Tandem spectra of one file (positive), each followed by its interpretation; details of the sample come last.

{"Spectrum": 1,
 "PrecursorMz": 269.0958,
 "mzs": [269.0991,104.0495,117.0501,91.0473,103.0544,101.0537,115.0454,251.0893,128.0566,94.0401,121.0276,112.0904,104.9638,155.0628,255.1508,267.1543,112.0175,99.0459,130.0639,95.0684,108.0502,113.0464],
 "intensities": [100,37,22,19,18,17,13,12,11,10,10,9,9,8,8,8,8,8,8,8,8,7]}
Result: Fragments with one fitting formula: 104.0495 C7H6N+, 103.0544 C8H7+. Observed at 10.8 min.

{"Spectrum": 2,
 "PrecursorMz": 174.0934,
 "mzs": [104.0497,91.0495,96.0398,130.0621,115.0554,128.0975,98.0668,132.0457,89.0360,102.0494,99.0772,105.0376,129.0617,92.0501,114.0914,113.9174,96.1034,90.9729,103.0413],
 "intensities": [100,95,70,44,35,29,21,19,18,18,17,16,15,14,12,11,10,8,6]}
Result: Precursor loses C3H6 to 132.0457. Fragments with one fitting formula: 115.0554 C9H7+, 104.0497 C7H6N+. Observed at 11.0 min.

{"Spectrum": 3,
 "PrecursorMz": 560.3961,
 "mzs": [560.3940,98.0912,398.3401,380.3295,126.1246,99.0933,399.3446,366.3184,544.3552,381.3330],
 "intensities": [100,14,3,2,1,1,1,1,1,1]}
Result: Ion formula probably C33H54NO6+. Observed at 10.9 min.

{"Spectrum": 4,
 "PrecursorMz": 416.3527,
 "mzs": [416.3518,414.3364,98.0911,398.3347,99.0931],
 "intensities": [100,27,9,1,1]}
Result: Ion formula C27H46NO2+; adduct and structure open. Observed at 11.1 min.

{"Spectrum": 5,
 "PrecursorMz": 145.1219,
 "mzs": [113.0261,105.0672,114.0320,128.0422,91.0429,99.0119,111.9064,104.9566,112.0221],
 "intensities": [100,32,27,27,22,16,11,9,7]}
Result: Ion formula probably C8H17O2+. This scan alone may not settle the call. Much of the strong signal is not assigned to this ion. Observed at 10.8 min.

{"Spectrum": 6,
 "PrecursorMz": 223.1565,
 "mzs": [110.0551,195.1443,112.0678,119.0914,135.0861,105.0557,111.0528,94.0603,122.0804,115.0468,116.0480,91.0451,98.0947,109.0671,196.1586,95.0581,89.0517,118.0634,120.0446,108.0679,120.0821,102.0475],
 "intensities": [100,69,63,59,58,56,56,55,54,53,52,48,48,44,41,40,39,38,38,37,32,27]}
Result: Fragments with one fitting formula: 120.0821 C8H10N+. Observed at 10.9 min.

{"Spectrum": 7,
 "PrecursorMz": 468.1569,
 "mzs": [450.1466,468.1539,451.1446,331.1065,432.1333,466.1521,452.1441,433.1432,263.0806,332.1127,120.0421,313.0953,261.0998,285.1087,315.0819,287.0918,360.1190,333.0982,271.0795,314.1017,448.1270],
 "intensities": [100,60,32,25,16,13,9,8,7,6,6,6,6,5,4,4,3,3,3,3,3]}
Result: Precursor loses H2O to 450.1466, 2 H2O to 432.1333. Observed at 11.0 min.

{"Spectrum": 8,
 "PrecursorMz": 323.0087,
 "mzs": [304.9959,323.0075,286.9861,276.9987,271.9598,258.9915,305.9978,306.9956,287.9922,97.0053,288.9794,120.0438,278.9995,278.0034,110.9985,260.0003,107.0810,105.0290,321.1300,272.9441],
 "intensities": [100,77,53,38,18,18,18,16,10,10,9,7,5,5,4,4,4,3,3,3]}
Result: Precursor loses H2O to 304.9959, 2 H2O to 286.9861, CH2O2 + H2O to 258.9915. Observed at 11.0 min.

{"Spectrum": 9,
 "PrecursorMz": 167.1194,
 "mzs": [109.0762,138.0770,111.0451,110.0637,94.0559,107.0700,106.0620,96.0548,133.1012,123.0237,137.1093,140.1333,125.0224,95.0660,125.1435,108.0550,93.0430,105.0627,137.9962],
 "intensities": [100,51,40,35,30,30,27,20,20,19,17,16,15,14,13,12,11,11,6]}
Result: Precursor loses CH2O to 137.1093. Fragments with one fitting formula: 109.0762 C6H9N2+. Observed at 10.8 min.

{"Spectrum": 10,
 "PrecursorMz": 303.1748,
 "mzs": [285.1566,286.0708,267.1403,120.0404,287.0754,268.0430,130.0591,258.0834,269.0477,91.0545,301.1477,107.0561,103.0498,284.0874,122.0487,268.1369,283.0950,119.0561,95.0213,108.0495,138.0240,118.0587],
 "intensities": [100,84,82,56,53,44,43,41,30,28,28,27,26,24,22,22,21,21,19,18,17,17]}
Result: Precursor loses H2O + NH3 to 268.1369. Fragments with one fitting formula: 103.0498 C3H7N2O2+, 91.0545 C7H7+. Observed at 11.1 min.

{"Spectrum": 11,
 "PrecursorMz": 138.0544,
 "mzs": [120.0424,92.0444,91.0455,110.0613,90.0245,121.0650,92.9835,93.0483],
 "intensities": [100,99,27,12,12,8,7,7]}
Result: Precursor loses H2O to 120.0424. Fragments with one fitting formula: 110.0613 C6H8NO+. Observed at 10.9 min.

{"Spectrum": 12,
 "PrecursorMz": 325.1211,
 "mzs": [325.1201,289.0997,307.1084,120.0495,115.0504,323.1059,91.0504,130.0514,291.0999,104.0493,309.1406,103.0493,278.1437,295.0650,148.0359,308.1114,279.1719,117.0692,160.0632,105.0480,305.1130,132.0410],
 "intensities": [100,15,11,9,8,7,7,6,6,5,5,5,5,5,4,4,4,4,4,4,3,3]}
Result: Precursor loses H2O to 307.1084, HF to 305.1130, 2 H2O to 289.0997. Fragments with one fitting formula: 104.0493 C7H6N+, 103.0493 C3H7N2O2+. Observed at 10.7 min.

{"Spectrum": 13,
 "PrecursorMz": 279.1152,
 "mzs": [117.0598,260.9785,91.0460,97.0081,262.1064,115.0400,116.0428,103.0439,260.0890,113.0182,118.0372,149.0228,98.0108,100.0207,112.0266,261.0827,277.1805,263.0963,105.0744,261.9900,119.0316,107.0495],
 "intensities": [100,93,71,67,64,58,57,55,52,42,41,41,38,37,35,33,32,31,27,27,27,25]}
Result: Precursor loses C6H10O5 to 117.0598. Observed at 10.9 min.

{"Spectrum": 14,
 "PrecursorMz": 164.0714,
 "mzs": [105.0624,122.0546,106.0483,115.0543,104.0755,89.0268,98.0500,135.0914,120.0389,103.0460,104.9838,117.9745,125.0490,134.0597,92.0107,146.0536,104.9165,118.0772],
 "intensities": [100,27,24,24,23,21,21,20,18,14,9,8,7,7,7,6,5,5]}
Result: Ion C9H10NO2+, likely [M+H]+ of C9H9NO2; structure open. Much of the strong signal is not assigned to this ion. Observed at 11.1 min.

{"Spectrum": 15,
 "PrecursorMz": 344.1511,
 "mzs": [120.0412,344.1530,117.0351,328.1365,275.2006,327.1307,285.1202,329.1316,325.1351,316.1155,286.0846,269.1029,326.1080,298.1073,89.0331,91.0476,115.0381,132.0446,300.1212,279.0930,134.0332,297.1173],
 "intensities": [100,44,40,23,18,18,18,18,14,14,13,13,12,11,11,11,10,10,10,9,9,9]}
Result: Ion C19H22NO5+, likely [M+H]+ of C19H21NO5; structure open. Observed at 11.1 min.

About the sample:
Organism or sample type: Bacillus velezensis
Mass spectrometer: micrOTOF-Q II
Preparation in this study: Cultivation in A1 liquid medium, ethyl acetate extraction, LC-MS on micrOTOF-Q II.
Material: culture extract
Medium: A1 liquid medium
Extract: ethyl acetate
Title: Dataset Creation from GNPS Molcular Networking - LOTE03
Tags: Marine, Bacteria
Accession: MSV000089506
